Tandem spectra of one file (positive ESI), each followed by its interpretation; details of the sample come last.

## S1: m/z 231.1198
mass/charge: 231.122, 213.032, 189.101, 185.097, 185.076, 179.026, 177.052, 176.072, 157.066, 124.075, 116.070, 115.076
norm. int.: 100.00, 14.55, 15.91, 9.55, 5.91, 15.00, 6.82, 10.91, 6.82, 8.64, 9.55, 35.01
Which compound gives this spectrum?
Precursor loses C2H6O to 185.076. No formula scored well. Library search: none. Retention time: 87 s.

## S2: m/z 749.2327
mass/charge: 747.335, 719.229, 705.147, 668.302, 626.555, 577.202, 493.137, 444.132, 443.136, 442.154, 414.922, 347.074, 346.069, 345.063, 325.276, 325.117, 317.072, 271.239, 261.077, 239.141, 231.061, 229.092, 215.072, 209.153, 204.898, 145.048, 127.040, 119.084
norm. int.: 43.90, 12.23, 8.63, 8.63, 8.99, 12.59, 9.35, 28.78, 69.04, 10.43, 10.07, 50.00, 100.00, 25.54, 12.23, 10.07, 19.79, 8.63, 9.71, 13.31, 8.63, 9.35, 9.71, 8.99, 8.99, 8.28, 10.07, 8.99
annotation: -, -, -, -, -, -, -, -, -, -, -, -, -, -, -, C21H18NaO2+, C9H17O12+, -, C14H13O5+, -, C11H12NaO4+, C7H17O8+, C13H11O3+, C13H21O2+, -, -, -, -
Which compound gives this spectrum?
Tentative composition C33H42NaO18+. A better scan would help confirm this. (p = 0.82). Retention time: 261 s.

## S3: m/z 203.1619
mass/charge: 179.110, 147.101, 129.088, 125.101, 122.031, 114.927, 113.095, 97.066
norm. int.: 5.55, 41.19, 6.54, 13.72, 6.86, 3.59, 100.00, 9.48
annotation: -, C7H15O3+ (C4H8 lost), -, -, -, -, C7H13O+ (C4H10O2 lost), C6H9O+ (C5H14O2 lost)
What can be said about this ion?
Tentative composition C11H23O3+. (p = 0.83). Retention time: 374 s.

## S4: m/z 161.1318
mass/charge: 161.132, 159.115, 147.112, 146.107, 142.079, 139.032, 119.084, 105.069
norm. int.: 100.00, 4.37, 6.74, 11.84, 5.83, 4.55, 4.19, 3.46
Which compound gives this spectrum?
Tentative composition C12H17+. Retention time: 495 s.

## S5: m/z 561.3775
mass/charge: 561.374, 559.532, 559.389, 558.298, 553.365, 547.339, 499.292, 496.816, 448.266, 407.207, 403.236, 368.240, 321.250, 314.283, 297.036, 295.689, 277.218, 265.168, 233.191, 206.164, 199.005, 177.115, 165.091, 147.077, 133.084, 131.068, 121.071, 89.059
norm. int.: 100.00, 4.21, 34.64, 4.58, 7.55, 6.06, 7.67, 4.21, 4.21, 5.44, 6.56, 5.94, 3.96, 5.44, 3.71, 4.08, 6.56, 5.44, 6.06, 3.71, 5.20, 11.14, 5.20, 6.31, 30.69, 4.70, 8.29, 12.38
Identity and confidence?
Tentative composition C30H55O9+. What was isolated is the M+2 isotope of that ion. Retention time: 665 s.

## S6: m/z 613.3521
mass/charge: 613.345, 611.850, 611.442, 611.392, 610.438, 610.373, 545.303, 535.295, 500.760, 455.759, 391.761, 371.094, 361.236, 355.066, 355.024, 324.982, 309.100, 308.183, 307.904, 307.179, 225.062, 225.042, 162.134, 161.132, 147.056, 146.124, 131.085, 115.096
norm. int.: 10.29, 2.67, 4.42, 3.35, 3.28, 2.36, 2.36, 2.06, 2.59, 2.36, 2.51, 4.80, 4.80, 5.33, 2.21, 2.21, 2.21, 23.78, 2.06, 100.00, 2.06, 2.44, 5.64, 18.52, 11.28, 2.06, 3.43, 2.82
annotation: C40H45N4O2+ precursor, -, -, -, -, -, -, -, -, -, -, -, C23H29N4+, -, -, -, -, -, -, C20H23N2O+, -, -, -, C12H17+ (piece *CCc1ccc(C(C)(C)C)cc1), C8H7N2O+ (piece *Oc1ncnc2ccccc12), -, -, -
Best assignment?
[2M+H]+ of C20H22N2O, probably Fenazaquin, CC(C)(C)c1ccc(CCOc2ncnc3ccccc23)cc1. Class: Diazanaphthalenes. This ion alone may not settle the call. (p = 0.77). Retention time: 673 s.

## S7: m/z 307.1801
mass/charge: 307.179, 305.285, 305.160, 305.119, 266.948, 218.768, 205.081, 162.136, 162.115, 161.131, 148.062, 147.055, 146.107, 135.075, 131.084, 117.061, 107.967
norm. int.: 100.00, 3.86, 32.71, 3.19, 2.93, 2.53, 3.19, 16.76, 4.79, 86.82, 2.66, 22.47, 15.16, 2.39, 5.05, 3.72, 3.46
annotation: C20H23N2O+ precursor, -, -, -, -, -, -, -, -, C12H17+ (C8H6N2O lost), -, C8H7N2O+ (C12H16 lost), -, -, C10H11+ (C10H12N2O lost), -, -
Annotation?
The ion is C20H23N2O+. Class: Diazanaphthalenes. A better scan would help confirm this. (p = 0.93). Retention time: 674 s.

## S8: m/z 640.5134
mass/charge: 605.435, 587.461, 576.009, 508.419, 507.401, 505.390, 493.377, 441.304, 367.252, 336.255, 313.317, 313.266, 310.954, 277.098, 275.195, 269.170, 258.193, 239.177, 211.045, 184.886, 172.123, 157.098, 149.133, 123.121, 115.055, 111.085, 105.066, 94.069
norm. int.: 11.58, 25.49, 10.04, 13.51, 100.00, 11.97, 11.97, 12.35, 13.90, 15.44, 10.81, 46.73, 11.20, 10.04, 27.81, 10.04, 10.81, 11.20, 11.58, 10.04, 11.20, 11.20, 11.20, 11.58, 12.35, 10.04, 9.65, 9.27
annotation: -, C37H63O5+ (2 H2O + NH3 lost), -, C27H58NO7+ (C10H12 lost), C31H55O5+ (C6H15NO2 lost), -, -, -, -, C20H34NO3+, -, -, -, -, -, -, -, C18H23+, -, -, -, -, C11H17+, -, C9H7+, -, -, -
Which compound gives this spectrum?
Tentative composition C37H70NO7+. (p = 0.69). Retention time: 726 s.
Candidates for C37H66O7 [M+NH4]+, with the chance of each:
Bullatacin, CCCCCCCCCCC(O)C1CCC(C2CCC(C(O)CCCCCCCCCCC(O)CC3=CC(C)OC3=O)O2)O1 0.10
Bullatacinone, CCCCCCCCCCC(O)C1CCC(C2CCC(C(O)CCCCCCCCCCC3CC(CC(C)=O)C(=O)O3)O2)O1 0.07
Squamocin, CCCCCCC(O)CCCC(O)C1CCC(C2CCC(C(O)CCCCCCCCCCCCC3=CC(C)OC3=O)O2)O1 0.05
CCCCCCCCCCCCC(O)C1CCC(C(O)CCCCCCC(=O)CCCCCC(O)CC2=CC(C)OC2=O)O1 0.03
none of these 0.75

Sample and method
Organism or sample type: Citrus sinensis
MS platform: maXis 4G
This injection: material: leaf; extract: ethanol (100%)
Dataset: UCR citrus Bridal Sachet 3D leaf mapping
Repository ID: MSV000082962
